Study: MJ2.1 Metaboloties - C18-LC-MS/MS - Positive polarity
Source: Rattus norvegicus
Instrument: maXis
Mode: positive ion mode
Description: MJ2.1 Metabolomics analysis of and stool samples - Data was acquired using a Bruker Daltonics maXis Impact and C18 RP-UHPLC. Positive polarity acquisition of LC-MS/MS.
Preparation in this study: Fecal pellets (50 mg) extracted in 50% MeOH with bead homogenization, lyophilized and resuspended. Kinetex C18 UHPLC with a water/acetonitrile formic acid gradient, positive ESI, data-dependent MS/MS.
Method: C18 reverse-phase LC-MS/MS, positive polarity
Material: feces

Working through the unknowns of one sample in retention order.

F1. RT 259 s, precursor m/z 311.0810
    156.0769 100 <C6H10N3O2+>
    108.0447 47 <C6H6NO+>
    156.0114 26 <C6H6NO2S+>
    92.0497 15 <C6H6N+>
    173.0583 13 <C9H7N3O+•>
    218.0229 13 <C6H8N3O4S+ (loss of C6H7N)>
    311.0783 13 <precursor>
    154.0616 13 <C6H8N3O2+>
    230.0801 8
    245.1035 8 <C12H13N4O2+ (loss of H2O2S)>
    157.0803 7
    109.0487 5
    141.0536 5
    155.0690 5
Interpretation: Likely Sulfadimethoxine, COc1cc(NS(=O)(=O)c2ccc(N)cc2)nc(OC)n1 (C12H14N4O4S, [M+H]+). Class: Benzene and substituted derivatives. Confidence 0.78.
Ranked candidates for C12H14N4O4S [M+H]+: Sulfadimethoxine, COc1cc(NS(=O)(=O)c2ccc(N)cc2)nc(OC)n1, p=78%; sulphamoprine, COc1cc(OC)nc(NS(=O)(=O)c2ccc(N)cc2)n1, p=9%; Sulfadoxine, COc1ncnc(NS(=O)(=O)c2ccc(N)cc2)c1OC, p=5%; something else, p=8%

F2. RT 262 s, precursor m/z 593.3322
    468.2485 100 <C26H34N3O5+>
    593.3316 96 <precursor>
    345.1791 80
    344.1729 70 <C19H24N2O4+•>
    470.2635 48 <C26H36N3O5+>
    343.1634 41
    469.2547 38
    471.2697 21
    346.1833 20
    166.0881 8
    180.1018 7 <C10H14NO2+>
    272.1672 5
    126.0893 5
    347.1904 5
    344.2286 5
    591.3148 4
    472.2630 4
Interpretation: Tentatively Urobilinogen, CCC1=C(C)C(Cc2[nH]c(Cc3[nH]c(CC4NC(=O)C(C)=C4CC)c(C)c3CCC(=O)O)c(CCC(=O)O)c2C)NC1=O (C33H44N4O6, [M+H]+). Class: Tetrapyrroles and derivatives. A better scan would help confirm this. Confidence 0.54.
Ranked candidates for C33H44N4O6 [M+H]+: Urobilinogen, CCC1=C(C)C(Cc2[nH]c(Cc3[nH]c(CC4NC(=O)C(C)=C4CC)c(C)c3CCC(=O)O)c(CCC(=O)O)c2C)NC1=O, p=54%; CCC=C(C)C(Cc1[nH]c(C=C2N=C(CC3NC(=O)C(C)=C3CC)C(C)=C2CCC(=O)O)c(CCC(=O)O)c1C)NC=O, p=4%; CCC1=C(C)C(Cc2[nH]c(Cc3[nH]c(CC4NC(=O)C(CC)=C4C)c(C)c3CCC(=O)O)c(CCC(=O)O)c2C)NC1=O, p=4%; something else, p=38%

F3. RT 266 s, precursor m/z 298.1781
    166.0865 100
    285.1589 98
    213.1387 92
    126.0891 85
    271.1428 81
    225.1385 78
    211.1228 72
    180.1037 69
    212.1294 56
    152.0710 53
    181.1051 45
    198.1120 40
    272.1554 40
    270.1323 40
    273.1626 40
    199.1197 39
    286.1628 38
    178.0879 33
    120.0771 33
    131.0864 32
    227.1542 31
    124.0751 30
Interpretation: Small ions: 152.0710 C8H10NO2+.

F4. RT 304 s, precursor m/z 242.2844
    142.1593 100 <C9H20N+>
    242.2839 79 <precursor>
    100.1131 45 <C6H14N+>
    186.2218 34 <C12H28N+ (loss of C4H8)>
    184.2071 28
    130.1599 18 <C8H20N+>
    187.2236 13
    101.1174 12
    143.1619 9
    185.2140 6
    91.0564 6
    122.1042 5
    105.0762 5
    131.1638 5
    84.0828 4
Interpretation: Tentatively Tetrabutylammonium, CCCC[N+](CCCC)(CCCC)CCCC (C16H36N, [M]+). A better scan would help confirm this. Confidence 0.54.
Ranked candidates: Tetrabutylammonium, CCCC[N+](CCCC)(CCCC)CCCC as [M]+, p=54%; dibutyl-ethyl-hexylazanium, CCCCCC[N+](CC)(CCCC)CCCC as [M]+, p=9%; Hexadecylamine, CCCCCCCCCCCCCCCCN as [M+H]+, p=6%; tributyl(2-methylpropyl)azanium, CCCC[N+](CCCC)(CCCC)CC(C)C as [M]+, p=6%; dibutyl-bis(2-methylpropyl)azanium, CCCC[N+](CCCC)(CC(C)C)CC(C)C as [M]+, p=4%; something else, p=21%

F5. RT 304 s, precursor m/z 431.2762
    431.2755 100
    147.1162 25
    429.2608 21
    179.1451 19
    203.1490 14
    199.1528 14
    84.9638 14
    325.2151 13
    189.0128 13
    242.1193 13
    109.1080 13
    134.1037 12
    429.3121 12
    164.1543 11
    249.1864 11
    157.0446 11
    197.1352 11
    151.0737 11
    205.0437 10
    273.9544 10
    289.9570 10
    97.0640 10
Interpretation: Tentative composition C24H40NaO5+. A better scan would help confirm this. Some main peaks are unassigned, so the spectrum may be mixed.

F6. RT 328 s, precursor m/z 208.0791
    208.0785 100 <precursor>
    165.0244 93 <C8H7NOS+•>
    178.0325 44 <C9H8NOS+ (loss of C2H6)>
    193.0554 28 <C10H11NOS+•>
    192.0482 23 <C10H10NOS+ (loss of CH4)>
    166.0270 12
    137.0280 11
    152.0180 10
    136.0183 9
    179.0369 6
    180.0295 5
    151.0122 4
    153.0171 4
    176.0561 4
    105.0707 4 <C8H9+>
Interpretation: C11H14NOS+; most likely C11H13NOS as [M+H]+. No structure assigned. A better scan would help confirm this. Confidence 0.75.

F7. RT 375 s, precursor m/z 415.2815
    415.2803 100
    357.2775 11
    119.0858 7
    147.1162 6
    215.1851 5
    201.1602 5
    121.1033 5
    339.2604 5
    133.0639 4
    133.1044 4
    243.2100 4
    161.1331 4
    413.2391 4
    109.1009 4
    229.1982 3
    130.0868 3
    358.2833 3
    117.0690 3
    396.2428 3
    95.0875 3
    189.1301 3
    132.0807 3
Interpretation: Tentatively Deoxycholic acid, CC(CCC(=O)O)C1CCC2C3CCC4CC(O)CCC4(C)C3CC(O)C12C or a related isomer (C24H40O4, [M+Na]+).

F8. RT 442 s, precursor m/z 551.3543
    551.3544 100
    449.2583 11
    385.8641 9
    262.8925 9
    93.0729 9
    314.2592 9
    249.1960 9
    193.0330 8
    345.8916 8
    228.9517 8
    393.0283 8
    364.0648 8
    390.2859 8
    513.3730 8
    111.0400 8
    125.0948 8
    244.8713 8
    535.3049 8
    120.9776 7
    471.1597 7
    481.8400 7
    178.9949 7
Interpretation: Tentative composition C29H52NaO8+. This ion alone may not settle the call.

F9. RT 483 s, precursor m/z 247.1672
    124.0876 100 <C6H10N3+>
    107.0587 28
    148.0868 21 <C8H10N3+ (loss of C4H9N3)>
    143.0834 11
    149.0931 10
    200.1162 10
    92.0362 9
    207.1170 9
    161.0918 9
    164.1086 9
    189.1086 9
    180.0818 9
    163.0993 8
    132.0557 8 <C7H6N3+>
    166.1217 8
    160.0890 7
    212.1399 7
    132.0808 7 <C9H10N+>
    187.0691 7
    222.1174 7
    100.9732 7
    123.0772 7
Interpretation: Tentative composition C12H19N6+. A better scan would help confirm this. Confidence 0.79.

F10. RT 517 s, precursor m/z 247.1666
    124.0871 100 <C6H10N3+>
    148.0858 31
    163.1016 19
    125.0910 14
    107.0602 12 <C6H7N2+>
    149.0906 11
    165.1121 9
    151.0513 8
    100.9732 8
    140.8166 7
    105.0023 7
    205.1048 7
    116.0046 7
    134.1131 7
    136.1074 7
    102.9486 7
    206.1083 7
    88.0762 6
    147.0633 6
    121.1002 6
    189.1169 6
    122.0494 6
Interpretation: The ion is C12H19N6+. A better scan would help confirm this. Confidence 0.94.

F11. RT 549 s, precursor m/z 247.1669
    124.0872 100 <C6H10N3+>
    148.0863 35 <C8H10N3+ (loss of C4H9N3)>
    107.0597 21 <C6H7N2+>
    165.1141 11 <C8H13N4+ (loss of C4H6N2)>
    166.1101 8
    149.0896 7
    95.0609 7 <C5H7N2+>
    202.1543 6
    109.0769 6 <C6H9N2+>
    119.0892 6
    125.0881 6
    134.0553 5
    137.0857 5
    173.1204 5
    203.0570 5
    136.0930 5
    189.1157 5
    160.0765 5
    119.0718 4
    157.0598 4
    229.1232 4
    135.1003 4
Interpretation: Tentative composition C12H19N6+. A better scan would help confirm this. Confidence 0.90.

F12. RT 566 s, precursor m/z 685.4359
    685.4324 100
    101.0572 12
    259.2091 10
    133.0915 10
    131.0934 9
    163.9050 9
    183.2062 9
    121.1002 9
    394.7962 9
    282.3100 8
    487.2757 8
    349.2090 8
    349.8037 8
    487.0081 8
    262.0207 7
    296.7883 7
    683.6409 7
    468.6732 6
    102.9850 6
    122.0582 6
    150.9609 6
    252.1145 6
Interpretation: The ion is C42H63NaO4P+. This ion alone may not settle the call.

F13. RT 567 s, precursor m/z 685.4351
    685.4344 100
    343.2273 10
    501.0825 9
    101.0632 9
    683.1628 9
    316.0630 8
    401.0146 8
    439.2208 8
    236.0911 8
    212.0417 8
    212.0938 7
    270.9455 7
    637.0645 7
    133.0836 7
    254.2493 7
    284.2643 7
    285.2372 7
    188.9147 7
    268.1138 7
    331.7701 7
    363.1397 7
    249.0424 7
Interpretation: The ion is C42H63NaO4P+. This ion alone may not settle the call.

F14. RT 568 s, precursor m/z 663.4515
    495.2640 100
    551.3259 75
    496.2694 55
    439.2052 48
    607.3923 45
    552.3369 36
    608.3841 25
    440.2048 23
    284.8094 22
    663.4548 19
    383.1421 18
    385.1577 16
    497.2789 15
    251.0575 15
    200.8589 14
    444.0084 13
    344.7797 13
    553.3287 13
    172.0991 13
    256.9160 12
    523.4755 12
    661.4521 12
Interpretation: Tentatively Tris(2,4-di-tert-butylphenyl)phosphate, CC(C)(C)c1ccc(OP(=O)(Oc2ccc(C(C)(C)C)cc2C(C)(C)C)Oc2ccc(C(C)(C)C)cc2C(C)(C)C)c(C(C)(C)C)c1 or a related isomer (C42H63O4P, [M+H]+).

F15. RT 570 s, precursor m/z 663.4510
    495.2642 100 <C30H40O4P+>
    551.3293 50 <C34H48O4P+>
    607.3882 40 <C38H56O4P+ (loss of C4H8)>
    496.2694 39
    439.2007 32
    383.1376 20
    552.3297 17
    497.2657 16
    663.4457 14
    608.3926 14
    440.2061 11
    609.3933 11
    661.4819 8
    554.3552 7
    223.0935 7
    252.8816 7
    251.0386 6
    363.1713 6 <C20H28O4P+>
    493.7838 6
    360.7382 6
    312.3029 5
    346.0067 5
Interpretation: Likely Tris(2,4-di-tert-butylphenyl)phosphate, CC(C)(C)c1ccc(OP(=O)(Oc2ccc(C(C)(C)C)cc2C(C)(C)C)Oc2ccc(C(C)(C)C)cc2C(C)(C)C)c(C(C)(C)C)c1 (C42H63O4P, [M+H]+). Class: Organic phosphoric acids and derivatives. Confidence 0.80.
Ranked candidates for C42H63O4P [M+H]+: Tris(2,4-di-tert-butylphenyl)phosphate, CC(C)(C)c1ccc(OP(=O)(Oc2ccc(C(C)(C)C)cc2C(C)(C)C)Oc2ccc(C(C)(C)C)cc2C(C)(C)C)c(C(C)(C)C)c1, p=80%; something else, p=20%
